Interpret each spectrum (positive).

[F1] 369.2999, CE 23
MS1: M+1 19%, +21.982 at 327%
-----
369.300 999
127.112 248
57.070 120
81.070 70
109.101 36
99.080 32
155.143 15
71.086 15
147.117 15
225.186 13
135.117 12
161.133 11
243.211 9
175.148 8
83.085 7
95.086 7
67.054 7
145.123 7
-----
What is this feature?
Tentative composition C22H41O4+. It comes off at 848 s.
Assigned peaks: 57.070 C4H9+; 71.086 C5H11+; 81.070 C6H9+; 99.080 C6H11O+; 109.101 C8H13+; 127.112 C8H15O+; 135.117 C10H15+; 147.117 C11H15+; 155.143 C10H19O+; 161.133 C12H17+; 225.186 C14H25O2+ (loss of C8H16O2); 369.300 C22H41O4+ precursor

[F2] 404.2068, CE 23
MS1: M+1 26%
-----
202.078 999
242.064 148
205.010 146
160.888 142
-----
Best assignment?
Tentative composition C22H30NO6+. A better scan would help confirm this. It comes off at 845 s.
Assigned peaks: 202.078 C16H10+•

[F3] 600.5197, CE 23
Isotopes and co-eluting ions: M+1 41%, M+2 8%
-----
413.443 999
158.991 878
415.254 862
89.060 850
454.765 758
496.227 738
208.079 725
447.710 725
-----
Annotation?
Tentative composition C35H70NO6+. A better scan would help confirm this. Much of the strong signal is not assigned to this ion. It comes off at 851 s.

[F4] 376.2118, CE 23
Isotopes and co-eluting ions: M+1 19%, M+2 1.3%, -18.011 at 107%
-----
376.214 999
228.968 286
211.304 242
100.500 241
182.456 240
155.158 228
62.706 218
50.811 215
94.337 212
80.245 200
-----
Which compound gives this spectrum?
Tentative composition C21H30NO5+. A better scan would help confirm this. Much of the strong signal is not assigned to this ion. It comes off at 856 s.

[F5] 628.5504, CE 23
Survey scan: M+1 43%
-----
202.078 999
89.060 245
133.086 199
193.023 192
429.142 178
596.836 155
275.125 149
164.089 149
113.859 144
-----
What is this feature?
Tentative composition C37H74NO6+. A better scan would help confirm this. It comes off at 861 s.

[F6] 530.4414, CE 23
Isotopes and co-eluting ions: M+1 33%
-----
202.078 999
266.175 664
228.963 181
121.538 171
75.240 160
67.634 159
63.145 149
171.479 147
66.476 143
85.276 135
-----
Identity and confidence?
Ion formula C30H60NO6+; adduct and structure open. A better scan would help confirm this. It comes off at 847 s.

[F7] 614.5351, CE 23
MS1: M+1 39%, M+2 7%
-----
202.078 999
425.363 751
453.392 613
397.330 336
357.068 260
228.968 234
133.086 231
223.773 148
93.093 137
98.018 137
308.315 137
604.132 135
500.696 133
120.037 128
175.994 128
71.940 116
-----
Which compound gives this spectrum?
Tentative composition C36H72NO6+. A better scan would help confirm this. It comes off at 845 s.

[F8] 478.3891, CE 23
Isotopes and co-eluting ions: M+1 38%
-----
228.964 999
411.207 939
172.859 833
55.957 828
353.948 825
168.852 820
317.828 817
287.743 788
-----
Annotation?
Tentative composition C29H52NO4+. A better scan would help confirm this. Much of the strong signal is not assigned to this ion. It comes off at 855 s.

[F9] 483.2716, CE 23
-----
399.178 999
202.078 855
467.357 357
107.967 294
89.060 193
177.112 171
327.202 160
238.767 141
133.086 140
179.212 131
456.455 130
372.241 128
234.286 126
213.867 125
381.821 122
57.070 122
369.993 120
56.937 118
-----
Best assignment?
Not annotated. It comes off at 846 s.

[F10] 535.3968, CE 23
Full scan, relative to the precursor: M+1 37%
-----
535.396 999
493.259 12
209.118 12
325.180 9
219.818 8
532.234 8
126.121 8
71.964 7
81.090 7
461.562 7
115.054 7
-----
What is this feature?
Tentative composition C30H56NaO6+. Another ion of the same compound would help confirm this. It comes off at 859 s.

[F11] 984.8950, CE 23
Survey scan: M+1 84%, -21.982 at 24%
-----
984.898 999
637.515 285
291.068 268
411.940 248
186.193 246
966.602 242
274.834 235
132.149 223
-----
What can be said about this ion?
Tentative composition C63H118NO6+. A better scan would help confirm this. Much of the strong signal is not assigned to this ion. It comes off at 859 s.

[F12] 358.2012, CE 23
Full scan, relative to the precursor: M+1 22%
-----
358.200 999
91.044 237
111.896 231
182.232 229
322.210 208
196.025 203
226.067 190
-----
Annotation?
Tentative composition C21H28NO4+. A better scan would help confirm this. It comes off at 850 s.

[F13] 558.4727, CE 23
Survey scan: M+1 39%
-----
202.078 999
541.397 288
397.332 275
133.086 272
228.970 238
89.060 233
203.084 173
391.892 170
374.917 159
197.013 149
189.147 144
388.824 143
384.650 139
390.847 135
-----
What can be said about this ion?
Ion formula C32H64NO6+; adduct and structure open. A better scan would help confirm this. It comes off at 846 s.

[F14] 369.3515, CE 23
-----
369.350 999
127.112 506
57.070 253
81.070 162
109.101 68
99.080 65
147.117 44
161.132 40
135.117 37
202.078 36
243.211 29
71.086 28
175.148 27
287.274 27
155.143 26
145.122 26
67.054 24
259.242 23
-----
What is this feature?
Ion formula C27H45+; adduct and structure open. A better scan would help confirm this. The spectrum may be mixed. It comes off at 846 s.

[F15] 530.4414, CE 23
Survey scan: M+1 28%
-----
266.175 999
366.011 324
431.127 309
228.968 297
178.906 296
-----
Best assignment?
Ion formula C30H60NO6+; adduct and structure open. A better scan would help confirm this. Much of the strong signal is not assigned to this ion. It comes off at 858 s.

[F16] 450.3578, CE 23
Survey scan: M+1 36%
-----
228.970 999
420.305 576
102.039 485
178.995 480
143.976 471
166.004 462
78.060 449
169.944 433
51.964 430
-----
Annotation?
Tentative composition C27H48NO4+. A better scan would help confirm this. Much of the strong signal is not assigned to this ion. It comes off at 856 s.

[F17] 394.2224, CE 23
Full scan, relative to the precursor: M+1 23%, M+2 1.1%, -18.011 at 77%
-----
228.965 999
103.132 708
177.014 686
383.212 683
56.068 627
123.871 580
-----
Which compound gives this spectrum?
Tentative composition C21H32NO6+. A better scan would help confirm this. It comes off at 845 s.

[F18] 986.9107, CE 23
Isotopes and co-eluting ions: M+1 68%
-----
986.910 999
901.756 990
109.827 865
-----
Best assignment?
Tentative composition C63H120NO6+. A better scan would help confirm this. Much of the strong signal is not assigned to this ion. It comes off at 858 s.

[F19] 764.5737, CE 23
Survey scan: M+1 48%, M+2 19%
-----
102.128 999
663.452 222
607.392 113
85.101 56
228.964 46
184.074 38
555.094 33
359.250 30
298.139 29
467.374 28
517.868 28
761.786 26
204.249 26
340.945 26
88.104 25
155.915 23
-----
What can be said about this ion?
Unknown. It comes off at 855 s.

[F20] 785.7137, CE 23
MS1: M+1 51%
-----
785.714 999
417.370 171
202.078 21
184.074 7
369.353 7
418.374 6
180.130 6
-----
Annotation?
Tentatively the lipid CE 26:1 (C53H94O2, [M+Na]+). Another ion of the same compound would help confirm this. It comes off at 847 s.
Assigned peaks: 417.370 C26H50NaO2+; 785.714 C53H94NaO2+ precursor

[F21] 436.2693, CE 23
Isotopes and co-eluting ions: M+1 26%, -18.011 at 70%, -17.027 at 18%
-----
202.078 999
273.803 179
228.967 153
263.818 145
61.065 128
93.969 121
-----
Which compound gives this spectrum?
Candidate ion formulas, none certain: C24H38NO6+, score 0.18. It comes off at 847 s.

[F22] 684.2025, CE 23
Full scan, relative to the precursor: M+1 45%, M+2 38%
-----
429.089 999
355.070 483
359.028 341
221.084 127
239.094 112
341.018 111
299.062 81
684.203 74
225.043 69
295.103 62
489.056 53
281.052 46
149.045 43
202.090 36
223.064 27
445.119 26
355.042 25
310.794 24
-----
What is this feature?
Likely siloxane background ion. It comes off at 848 s.

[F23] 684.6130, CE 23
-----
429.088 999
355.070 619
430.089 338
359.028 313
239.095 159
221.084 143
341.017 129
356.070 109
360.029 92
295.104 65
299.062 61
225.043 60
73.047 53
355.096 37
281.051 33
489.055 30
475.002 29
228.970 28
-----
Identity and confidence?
Likely siloxane background ion. The spectrum may be mixed. It comes off at 857 s.

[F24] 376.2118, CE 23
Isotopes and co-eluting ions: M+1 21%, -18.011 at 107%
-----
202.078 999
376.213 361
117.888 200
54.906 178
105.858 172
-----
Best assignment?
[M+NH4]+ of C21H26O5, probably Bisphenol A (2,3-dihydroxypropyl) glycidyl ether, CC(C)(c1ccc(OCC(O)CO)cc1)c1ccc(OCC2CO2)cc1. A better scan would help confirm this. It comes off at 846 s.
Possible structures for C21H26O5 [M+NH4]+ (probability): 71% Bisphenol A (2,3-dihydroxypropyl) glycidyl ether, CC(C)(c1ccc(OCC(O)CO)cc1)c1ccc(OCC2CO2)cc1; 29% something else
Assigned peaks: 202.078 C16H10+•; 376.213 C21H30NO5+ precursor

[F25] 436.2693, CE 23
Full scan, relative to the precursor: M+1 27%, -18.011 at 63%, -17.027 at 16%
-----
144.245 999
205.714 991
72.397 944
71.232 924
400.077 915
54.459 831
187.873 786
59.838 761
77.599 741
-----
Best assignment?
Tentative composition C24H38NO6+. A better scan would help confirm this. Much of the strong signal is not assigned to this ion. It comes off at 858 s.

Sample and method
Organism: Homo sapiens
Instrument: Thermo Orbitrap Exploris 240
This injection: strain: HFF-hTERT fibroblasts; treatment: HCMV infection (TB40/E-GFP); time: 72 hours post infection; material: cultured fibroblast cells
Dataset: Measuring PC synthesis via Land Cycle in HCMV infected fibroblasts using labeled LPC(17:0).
